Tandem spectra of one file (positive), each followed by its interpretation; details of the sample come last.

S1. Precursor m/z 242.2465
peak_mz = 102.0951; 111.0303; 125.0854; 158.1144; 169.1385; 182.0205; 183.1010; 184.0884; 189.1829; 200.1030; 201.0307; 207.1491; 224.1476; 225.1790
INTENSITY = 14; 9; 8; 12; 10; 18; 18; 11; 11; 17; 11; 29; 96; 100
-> Ion formula probably C15H32NO+. This scan alone may not settle the call. Some main peaks are unassigned, so the spectrum may be mixed. It comes off at 1447 s.

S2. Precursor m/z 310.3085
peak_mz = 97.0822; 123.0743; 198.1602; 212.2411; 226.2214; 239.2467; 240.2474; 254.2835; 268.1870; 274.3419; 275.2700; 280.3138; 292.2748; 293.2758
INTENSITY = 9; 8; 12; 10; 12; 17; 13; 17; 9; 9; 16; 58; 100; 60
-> Ion formula probably C20H40NO+. It comes off at 1448 s.

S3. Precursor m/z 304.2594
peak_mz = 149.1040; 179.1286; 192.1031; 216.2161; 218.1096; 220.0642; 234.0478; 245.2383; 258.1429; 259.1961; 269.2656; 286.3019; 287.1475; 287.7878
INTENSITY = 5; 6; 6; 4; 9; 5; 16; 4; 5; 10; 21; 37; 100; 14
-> Ion formula probably C18H35NNaO+. This ion alone may not settle the call. Some main peaks are unassigned, so the spectrum may be mixed. It comes off at 1453 s.

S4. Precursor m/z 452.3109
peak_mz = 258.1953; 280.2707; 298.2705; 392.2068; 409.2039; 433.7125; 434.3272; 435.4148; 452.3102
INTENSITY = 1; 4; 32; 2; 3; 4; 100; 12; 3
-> The ion is C22H47NO6P+. This scan alone may not settle the call. Some main peaks are unassigned, so the spectrum may be mixed. It comes off at 1456 s.

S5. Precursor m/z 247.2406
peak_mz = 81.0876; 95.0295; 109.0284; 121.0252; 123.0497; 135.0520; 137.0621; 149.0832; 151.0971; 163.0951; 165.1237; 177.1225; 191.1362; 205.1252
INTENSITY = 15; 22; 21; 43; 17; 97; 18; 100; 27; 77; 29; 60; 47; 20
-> The ion is C18H31+. This scan alone may not settle the call. Some main peaks are unassigned, so the spectrum may be mixed. It comes off at 1464 s.

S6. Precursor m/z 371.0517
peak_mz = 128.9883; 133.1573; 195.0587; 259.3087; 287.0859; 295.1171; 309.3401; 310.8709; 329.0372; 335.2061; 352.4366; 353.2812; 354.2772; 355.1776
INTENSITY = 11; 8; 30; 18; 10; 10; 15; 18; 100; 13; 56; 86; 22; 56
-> Reads as metal adduct ion. This scan alone may not settle the call. (p = 0.76). It comes off at 1465 s.

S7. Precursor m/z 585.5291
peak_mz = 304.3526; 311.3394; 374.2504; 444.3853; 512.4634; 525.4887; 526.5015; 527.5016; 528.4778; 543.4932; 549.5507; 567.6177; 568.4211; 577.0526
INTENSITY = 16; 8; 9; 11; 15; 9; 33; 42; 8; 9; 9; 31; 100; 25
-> The ion is C36H70N2NaO2+. This ion alone may not settle the call. It comes off at 1467 s.

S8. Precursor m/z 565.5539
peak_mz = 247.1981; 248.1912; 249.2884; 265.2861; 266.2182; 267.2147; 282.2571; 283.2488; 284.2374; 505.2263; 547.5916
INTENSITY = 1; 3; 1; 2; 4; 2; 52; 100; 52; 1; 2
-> Ion formula probably C36H71N2O2+. What was isolated is the M+2 isotope of that ion. (p = 0.88). It comes off at 1468 s.

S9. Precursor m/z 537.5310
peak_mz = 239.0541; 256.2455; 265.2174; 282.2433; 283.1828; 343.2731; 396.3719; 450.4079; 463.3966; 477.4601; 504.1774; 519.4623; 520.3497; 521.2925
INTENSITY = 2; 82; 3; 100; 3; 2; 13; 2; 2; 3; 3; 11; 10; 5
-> Ion formula probably C34H69N2O2+. This scan alone may not settle the call. (p = 0.82). It comes off at 1479 s.
Fragment ions: 282.2433: C17H32NO2+

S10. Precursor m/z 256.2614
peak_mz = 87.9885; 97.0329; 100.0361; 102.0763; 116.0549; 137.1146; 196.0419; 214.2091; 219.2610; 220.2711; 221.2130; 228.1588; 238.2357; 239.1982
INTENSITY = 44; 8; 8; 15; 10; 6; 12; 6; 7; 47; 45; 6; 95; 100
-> Ion formula probably C16H34NO+. Some main peaks are unassigned, so the spectrum may be mixed. It comes off at 1481 s.

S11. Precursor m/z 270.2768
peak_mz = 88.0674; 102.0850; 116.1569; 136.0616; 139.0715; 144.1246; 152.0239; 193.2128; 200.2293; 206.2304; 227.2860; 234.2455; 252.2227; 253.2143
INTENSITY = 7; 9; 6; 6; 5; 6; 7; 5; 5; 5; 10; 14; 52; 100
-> Ion formula probably C17H36NO+. This scan alone may not settle the call. It comes off at 1497 s.

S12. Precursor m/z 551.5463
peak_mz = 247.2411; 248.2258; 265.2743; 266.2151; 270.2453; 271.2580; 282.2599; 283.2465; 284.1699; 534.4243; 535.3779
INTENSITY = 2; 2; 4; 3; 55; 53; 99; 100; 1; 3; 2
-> Ion formula probably C35H71N2O2+. This scan alone may not settle the call. Some main peaks are unassigned, so the spectrum may be mixed. It comes off at 1508 s.

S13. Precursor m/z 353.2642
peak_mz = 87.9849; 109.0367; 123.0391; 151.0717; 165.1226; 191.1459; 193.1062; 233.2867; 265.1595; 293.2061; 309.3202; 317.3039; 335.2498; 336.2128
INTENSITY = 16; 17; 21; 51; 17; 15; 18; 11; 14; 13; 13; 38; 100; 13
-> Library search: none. Formula: undetermined. Low-mass fragments fit 165.1226 C6H17N2O3+. It comes off at 1509 s.

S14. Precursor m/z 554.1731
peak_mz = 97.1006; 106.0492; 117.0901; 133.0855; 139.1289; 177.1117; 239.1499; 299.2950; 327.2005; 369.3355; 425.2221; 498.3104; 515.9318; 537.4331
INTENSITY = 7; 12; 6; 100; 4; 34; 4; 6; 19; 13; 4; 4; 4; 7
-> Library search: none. Formula: undetermined. Low-mass fragments fit 133.0855 C6H13O3+, 106.0492 C3H8NO3+, 97.1006 C7H13+. It comes off at 1509 s.

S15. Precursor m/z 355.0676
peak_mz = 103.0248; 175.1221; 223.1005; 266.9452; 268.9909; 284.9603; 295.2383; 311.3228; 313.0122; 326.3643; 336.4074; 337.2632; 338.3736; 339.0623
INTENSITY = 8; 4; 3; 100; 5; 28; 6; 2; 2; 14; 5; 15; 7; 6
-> Reads as siloxane background ion. This scan alone may not settle the call. (p = 0.93). It comes off at 1511 s.

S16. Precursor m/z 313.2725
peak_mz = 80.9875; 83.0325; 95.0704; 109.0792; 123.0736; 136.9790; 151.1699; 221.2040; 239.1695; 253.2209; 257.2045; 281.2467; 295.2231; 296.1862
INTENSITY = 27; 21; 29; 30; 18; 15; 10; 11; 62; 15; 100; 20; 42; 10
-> The ion is C19H37O3+. This scan alone may not settle the call. Some main peaks are unassigned, so the spectrum may be mixed. It comes off at 1514 s.

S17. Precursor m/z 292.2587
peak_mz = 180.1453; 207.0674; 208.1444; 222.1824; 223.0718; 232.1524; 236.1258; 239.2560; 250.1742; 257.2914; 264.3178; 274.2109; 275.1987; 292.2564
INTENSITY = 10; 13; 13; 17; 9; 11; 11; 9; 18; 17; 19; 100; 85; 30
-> Ion formula probably C17H35NNaO+. This ion alone may not settle the call. Some main peaks are unassigned, so the spectrum may be mixed. It comes off at 1516 s.

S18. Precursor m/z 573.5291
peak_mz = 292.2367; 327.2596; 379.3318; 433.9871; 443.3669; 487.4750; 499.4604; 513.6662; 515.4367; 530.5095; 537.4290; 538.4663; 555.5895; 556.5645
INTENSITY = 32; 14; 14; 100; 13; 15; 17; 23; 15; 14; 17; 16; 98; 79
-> Ion formula probably C35H70N2NaO2+. This ion alone may not settle the call. Some main peaks are unassigned, so the spectrum may be mixed. It comes off at 1517 s.

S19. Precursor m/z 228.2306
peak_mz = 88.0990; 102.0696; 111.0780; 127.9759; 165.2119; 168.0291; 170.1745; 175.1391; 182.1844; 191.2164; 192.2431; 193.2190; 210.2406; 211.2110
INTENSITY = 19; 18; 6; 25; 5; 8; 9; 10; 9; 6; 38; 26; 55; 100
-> Ion formula probably C14H30NO+. Some main peaks are unassigned, so the spectrum may be mixed. It comes off at 1520 s.

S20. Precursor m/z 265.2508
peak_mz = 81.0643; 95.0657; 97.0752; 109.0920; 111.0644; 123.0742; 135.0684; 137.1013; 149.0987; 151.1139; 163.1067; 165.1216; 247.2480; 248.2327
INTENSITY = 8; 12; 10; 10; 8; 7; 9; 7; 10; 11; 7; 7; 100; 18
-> The ion is C18H33O+. This scan alone may not settle the call. Some main peaks are unassigned, so the spectrum may be mixed. It comes off at 1522 s.

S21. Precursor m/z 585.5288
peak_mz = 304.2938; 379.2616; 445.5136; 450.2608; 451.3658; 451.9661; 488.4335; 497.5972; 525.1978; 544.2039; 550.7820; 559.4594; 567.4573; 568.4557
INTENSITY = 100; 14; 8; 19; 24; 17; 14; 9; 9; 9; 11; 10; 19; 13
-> The ion is C36H70N2NaO2+. This ion alone may not settle the call. Some main peaks are unassigned, so the spectrum may be mixed. It comes off at 1528 s.

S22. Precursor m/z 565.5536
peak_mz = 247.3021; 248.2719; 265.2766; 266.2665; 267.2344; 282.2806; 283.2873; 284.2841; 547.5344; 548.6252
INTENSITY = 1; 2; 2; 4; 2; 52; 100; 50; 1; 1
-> Ion formula probably C36H71N2O2+. What was isolated is the M+2 isotope of that ion. It comes off at 1529 s.

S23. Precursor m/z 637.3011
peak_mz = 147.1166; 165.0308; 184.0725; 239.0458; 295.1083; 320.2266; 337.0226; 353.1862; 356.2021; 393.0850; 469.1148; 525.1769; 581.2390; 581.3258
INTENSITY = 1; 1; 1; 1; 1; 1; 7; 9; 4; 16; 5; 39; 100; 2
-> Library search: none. Candidate ion formulas, none certain: C33H51O8P2+ 0.12. It comes off at 1534 s.

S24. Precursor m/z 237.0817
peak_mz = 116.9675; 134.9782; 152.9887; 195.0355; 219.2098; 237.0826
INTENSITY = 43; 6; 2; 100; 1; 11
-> Probably not a sample metabolite as such: calcium adduct ion, CaC8H21O3S+. (p = 0.93). It comes off at 1535 s.

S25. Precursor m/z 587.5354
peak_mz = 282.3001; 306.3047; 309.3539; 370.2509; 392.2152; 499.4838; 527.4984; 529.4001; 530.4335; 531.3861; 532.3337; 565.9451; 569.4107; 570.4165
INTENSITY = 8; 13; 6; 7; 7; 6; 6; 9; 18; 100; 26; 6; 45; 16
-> Ion formula probably C39H71O3+. This ion alone may not settle the call. Some main peaks are unassigned, so the spectrum may be mixed. It comes off at 1543 s.

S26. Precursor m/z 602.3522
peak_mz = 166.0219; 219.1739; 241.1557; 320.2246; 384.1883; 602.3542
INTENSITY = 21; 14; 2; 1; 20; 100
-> Likely Cn1c(=O)n(Cc2cc(C(C)(C)C)c(O)c(C(C)(C)C)c2)c(=O)n(Cc2cc(C(C)(C)C)c(O)c(C(C)(C)C)c2)c1=O (C34H49N3O5, [M+Na]+). (p = 0.77). It comes off at 1549 s.
Ranked candidates for C34H49N3O5 [M+Na]+: Cn1c(=O)n(Cc2cc(C(C)(C)C)c(O)c(C(C)(C)C)c2)c(=O)n(Cc2cc(C(C)(C)C)c(O)c(C(C)(C)C)c2)c1=O: 0.77; other: 0.23
Fragment ions: 602.3542: precursor; 384.1883: C19H27N3NaO4+; 241.1557: C15H22NaO+; 219.1739: C15H23O+; 166.0219: C4H5N3NaO3+

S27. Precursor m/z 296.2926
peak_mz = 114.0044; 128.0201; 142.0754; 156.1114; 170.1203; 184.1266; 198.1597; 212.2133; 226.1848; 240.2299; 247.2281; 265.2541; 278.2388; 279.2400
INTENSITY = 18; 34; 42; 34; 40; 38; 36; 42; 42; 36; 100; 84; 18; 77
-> Ion formula probably C19H38NO+. Some main peaks are unassigned, so the spectrum may be mixed. It comes off at 1550 s.

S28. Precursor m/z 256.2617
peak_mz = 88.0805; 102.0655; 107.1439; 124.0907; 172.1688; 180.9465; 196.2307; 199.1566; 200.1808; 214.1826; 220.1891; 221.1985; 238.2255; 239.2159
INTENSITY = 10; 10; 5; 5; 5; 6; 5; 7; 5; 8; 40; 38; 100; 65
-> Ion formula probably C16H34NO+. Some main peaks are unassigned, so the spectrum may be mixed. It comes off at 1551 s.

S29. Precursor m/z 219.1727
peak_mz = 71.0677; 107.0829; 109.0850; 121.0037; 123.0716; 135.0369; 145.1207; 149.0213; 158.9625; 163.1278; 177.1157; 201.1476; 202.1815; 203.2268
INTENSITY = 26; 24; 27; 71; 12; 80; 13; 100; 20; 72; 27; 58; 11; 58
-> Ion formula probably C15H23O+. This scan alone may not settle the call. Some main peaks are unassigned, so the spectrum may be mixed. It comes off at 1552 s.

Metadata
Source: Homo sapiens
Instrument: LTQ Orbitrap Velos
Treatment: MERS-CoV delta16 mutant infection
Material: Calu-3 2B4 cells
Time: 3 hours
Method: lipidomics, positive mode
Data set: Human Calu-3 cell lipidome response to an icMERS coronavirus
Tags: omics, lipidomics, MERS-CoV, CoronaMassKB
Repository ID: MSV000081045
